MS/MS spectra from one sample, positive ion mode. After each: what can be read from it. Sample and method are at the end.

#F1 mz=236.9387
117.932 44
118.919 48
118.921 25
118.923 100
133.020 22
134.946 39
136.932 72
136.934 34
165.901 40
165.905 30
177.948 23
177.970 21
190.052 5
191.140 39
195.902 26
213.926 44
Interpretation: Reads as inorganic or metal-containing ion. Estimated probability 0.65.

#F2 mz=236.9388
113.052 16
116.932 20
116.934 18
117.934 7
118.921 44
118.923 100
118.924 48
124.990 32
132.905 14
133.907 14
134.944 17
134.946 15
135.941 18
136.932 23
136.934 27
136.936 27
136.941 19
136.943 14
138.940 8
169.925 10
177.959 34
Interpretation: Reads as inorganic or metal-containing ion. Estimated probability 0.65.

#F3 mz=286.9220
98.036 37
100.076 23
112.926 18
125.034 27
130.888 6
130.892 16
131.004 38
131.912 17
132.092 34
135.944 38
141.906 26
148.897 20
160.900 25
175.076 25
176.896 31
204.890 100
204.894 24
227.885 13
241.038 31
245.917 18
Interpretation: Reads as inorganic or metal-containing ion. Estimated probability 0.65.

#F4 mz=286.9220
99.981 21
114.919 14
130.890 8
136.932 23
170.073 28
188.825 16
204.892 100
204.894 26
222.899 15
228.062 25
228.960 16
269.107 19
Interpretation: Reads as inorganic or metal-containing ion. Estimated probability 0.65.

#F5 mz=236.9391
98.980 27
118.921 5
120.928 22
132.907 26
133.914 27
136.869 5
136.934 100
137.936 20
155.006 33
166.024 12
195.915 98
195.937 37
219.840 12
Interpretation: Reads as inorganic or metal-containing ion. Estimated probability 0.65.

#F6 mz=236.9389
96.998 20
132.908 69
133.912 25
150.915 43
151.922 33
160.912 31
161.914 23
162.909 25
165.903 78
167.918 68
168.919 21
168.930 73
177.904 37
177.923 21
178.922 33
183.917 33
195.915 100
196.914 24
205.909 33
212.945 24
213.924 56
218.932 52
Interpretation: Reads as inorganic or metal-containing ion. Estimated probability 0.65.

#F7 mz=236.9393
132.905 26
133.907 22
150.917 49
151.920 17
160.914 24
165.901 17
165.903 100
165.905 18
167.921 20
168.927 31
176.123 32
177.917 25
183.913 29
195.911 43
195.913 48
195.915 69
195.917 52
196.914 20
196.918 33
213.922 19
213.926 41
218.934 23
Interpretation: Reads as inorganic or metal-containing ion. Estimated probability 0.80.

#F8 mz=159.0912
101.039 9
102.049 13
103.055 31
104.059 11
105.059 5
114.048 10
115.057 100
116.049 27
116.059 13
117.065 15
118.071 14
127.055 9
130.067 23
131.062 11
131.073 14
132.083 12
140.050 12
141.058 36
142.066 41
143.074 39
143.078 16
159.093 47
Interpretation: Ion formula probably C10H11N2+.

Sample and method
MS platform: timsTOF fleX
Method: timsTOF fleX
Run type: blank
Data set: TIMSCONVERT Raw Data LC-TIMS-MS/MS MALDI-TIMS-qTOF-DD MAALDI-TIMS-qTOF-IMS
MassIVE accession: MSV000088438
